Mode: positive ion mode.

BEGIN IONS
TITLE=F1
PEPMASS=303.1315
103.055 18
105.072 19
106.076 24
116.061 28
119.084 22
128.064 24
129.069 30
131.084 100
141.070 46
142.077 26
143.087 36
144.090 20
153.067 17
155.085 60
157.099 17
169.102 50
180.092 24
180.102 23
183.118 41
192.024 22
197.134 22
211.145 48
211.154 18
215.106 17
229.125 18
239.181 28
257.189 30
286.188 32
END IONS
Tentative composition C14H20N2NaO4+. Another ion of the same compound would help confirm this. Retention time: 4.8 min. Collision energy 15.
Fragment ions: m/z 211.145 C11H19N2O2+; m/z 180.102 C10H14NO2+; m/z 169.102 C13H13+; m/z 155.085 C12H11+; m/z 143.087 C11H11+; m/z 141.070 C11H9+; m/z 103.055 C8H7+

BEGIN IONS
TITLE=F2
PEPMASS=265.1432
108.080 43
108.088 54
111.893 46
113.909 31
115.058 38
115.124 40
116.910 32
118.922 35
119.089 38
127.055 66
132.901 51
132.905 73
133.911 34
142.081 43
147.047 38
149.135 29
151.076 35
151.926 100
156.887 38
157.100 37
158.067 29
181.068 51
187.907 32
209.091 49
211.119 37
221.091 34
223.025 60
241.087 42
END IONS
Tentative composition C15H21O4+. Some main peaks are unassigned, so the spectrum may be mixed. Retention time: 5.0 min. Collision energy 15.

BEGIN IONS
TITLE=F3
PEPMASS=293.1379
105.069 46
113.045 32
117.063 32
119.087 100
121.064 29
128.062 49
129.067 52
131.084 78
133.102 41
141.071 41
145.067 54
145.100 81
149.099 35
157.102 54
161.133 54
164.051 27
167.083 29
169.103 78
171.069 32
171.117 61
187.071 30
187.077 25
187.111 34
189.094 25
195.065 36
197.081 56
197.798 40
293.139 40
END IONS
Tentative composition C16H21O5+. Some main peaks are unassigned, so the spectrum may be mixed. Retention time: 4.9 min. Collision energy 15.

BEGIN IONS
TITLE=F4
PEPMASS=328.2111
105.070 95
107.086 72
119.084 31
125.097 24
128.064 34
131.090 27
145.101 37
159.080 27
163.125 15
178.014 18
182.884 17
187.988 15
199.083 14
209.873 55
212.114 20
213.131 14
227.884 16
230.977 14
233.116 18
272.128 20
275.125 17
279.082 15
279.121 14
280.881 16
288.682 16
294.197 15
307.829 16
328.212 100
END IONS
Tentative composition C17H30NO5+. This spectrum alone may not be enough to confirm it. Some main peaks are unassigned, so the spectrum may be mixed. Retention time: 4.9 min. Collision energy 15.

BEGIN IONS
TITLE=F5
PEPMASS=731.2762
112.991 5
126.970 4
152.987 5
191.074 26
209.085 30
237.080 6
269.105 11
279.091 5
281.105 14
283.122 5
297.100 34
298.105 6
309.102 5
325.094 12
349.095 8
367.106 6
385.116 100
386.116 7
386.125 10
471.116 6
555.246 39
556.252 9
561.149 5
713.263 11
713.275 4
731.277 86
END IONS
Ranked ion formulas (unconfirmed): C34H43N4O14+ (94% of fragment height). Mass differences fit H2O to 713.263, C6H8O6 to 555.246. Retention time: 4.6 min. Collision energy 15.

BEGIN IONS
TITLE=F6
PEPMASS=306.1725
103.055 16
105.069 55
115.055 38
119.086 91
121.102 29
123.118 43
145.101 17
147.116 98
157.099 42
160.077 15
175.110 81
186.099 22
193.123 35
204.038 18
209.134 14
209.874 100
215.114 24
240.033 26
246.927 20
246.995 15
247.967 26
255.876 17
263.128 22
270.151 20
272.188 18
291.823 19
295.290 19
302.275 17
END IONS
Mass differences fit 2 H2O to 270.151. Fragments with one fitting formula: 123.118 C9H15+, 121.102 C9H13+, 119.086 C9H11+, 115.055 C9H7+, 103.055 C8H7+. Retention time: 5.0 min. Collision energy 15.

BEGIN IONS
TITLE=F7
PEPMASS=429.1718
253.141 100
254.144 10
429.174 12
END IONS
Composition C18H30NaO10+; not identified further. A better scan would help confirm this. Retention time: 4.6 min. Collision energy 15.
Fragment ions: m/z 429.174 precursor; m/z 253.141 C12H22NaO4+

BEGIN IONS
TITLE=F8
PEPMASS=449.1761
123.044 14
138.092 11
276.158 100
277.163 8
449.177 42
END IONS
Ranked ion formulas (unconfirmed): C18H29N2O11+ (87% of fragment height). Fragments with one fitting formula: 138.092 C8H12NO+. Retention time: 5.1 min. Collision energy 15.

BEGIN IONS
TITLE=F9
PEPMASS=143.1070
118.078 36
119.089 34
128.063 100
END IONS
Tentative composition C8H15O2+. A better scan would help confirm this. Some main peaks are unassigned, so the spectrum may be mixed. Retention time: 4.7 min. Collision energy 15.

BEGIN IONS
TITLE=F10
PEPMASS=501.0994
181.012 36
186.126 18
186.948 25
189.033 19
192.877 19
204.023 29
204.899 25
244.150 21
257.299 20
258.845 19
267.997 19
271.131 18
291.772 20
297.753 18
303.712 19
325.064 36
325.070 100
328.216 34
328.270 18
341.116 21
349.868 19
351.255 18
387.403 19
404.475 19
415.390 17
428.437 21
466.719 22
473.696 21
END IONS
Tentative composition C22H22NaO12+. Some main peaks are unassigned, so the spectrum may be mixed. Retention time: 5.3 min. Collision energy 15.

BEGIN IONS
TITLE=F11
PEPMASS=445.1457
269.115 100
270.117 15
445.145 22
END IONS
Tentative composition C21H26NaO9+. Another ion of the same compound would help confirm this. Retention time: 5.0 min. Collision energy 15.
Fragment ions: m/z 445.145 precursor; m/z 269.115 C15H18NaO3+

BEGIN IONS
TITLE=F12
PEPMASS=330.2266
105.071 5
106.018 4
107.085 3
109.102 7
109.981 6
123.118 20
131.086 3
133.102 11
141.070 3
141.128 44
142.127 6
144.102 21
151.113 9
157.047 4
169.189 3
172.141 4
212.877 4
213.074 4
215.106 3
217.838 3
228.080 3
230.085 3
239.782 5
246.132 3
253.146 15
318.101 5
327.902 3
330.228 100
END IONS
Tentative composition C17H32NO5+. Retention time: 5.1 min. Collision energy 15.
Fragment ions: m/z 330.228 precursor; m/z 253.146 C14H21O4+; m/z 246.132 C11H20NO5+; m/z 144.102 C7H14NO2+; m/z 141.128 C9H17O+; m/z 141.070 C11H9+; m/z 133.102 C10H13+; m/z 131.086 C10H11+; m/z 123.118 C9H15+; m/z 109.102 C8H13+; m/z 107.085 C8H11+

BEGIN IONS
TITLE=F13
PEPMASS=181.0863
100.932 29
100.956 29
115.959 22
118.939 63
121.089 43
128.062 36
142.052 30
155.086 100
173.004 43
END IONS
Composition C10H13O3+; not identified further. A better scan would help confirm this. Some main peaks are unassigned, so the spectrum may be mixed. Retention time: 5.3 min. Collision energy 15.

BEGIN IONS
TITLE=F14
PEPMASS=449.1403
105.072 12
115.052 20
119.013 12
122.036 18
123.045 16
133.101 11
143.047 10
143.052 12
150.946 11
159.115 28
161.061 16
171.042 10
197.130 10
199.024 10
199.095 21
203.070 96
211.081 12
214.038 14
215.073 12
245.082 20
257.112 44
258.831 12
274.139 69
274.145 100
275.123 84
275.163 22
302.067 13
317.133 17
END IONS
Fragments with one fitting formula: 133.101 C10H13+, 123.045 C7H7O2+. Retention time: 4.7 min. Collision energy 15.

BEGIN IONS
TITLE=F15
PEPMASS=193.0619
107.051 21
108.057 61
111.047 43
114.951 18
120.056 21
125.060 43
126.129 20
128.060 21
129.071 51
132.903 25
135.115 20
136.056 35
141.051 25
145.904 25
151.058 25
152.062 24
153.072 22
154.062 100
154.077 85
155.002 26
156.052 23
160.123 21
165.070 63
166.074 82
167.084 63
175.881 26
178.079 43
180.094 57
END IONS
Fragments with one fitting formula: 129.071 C10H9+. Retention time: 4.9 min. Collision energy 15.

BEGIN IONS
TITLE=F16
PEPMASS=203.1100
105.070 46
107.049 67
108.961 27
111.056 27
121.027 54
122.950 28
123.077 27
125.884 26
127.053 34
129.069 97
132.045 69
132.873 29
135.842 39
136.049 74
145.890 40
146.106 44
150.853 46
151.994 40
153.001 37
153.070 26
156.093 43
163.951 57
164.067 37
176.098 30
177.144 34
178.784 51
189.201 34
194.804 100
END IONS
Unassigned. Retention time: 4.7 min. Collision energy 15.

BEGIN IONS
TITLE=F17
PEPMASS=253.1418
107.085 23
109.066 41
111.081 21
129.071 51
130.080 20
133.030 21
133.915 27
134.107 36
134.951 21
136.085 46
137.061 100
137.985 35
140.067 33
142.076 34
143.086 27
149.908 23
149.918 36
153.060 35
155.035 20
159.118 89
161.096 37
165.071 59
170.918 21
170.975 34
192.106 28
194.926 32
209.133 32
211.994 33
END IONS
Tentative composition C14H21O4+. A better scan would help confirm this. Some main peaks are unassigned, so the spectrum may be mixed. Retention time: 4.7 min. Collision energy 15.

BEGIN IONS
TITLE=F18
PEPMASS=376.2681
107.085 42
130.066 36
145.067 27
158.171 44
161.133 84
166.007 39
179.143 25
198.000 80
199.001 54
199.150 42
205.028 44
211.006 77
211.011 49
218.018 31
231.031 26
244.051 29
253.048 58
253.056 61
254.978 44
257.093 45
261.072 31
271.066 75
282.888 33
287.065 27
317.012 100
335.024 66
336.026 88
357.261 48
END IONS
Fragments with one fitting formula: 161.133 C12H17+, 130.066 C9H8N+. Possible markers: 130.066 (indole methylene). Retention time: 4.7 min. Collision energy 15.

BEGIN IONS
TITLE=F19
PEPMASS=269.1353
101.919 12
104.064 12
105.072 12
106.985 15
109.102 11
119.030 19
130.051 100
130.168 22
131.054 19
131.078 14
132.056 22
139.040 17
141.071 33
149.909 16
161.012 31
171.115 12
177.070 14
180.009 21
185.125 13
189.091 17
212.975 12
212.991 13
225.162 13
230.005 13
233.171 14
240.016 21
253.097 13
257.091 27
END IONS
Fragments with one fitting formula: 141.071 C11H9+, 109.102 C8H13+. Retention time: 4.7 min. Collision energy 15.

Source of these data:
Acquired on: Waters SYNAPT G2-S
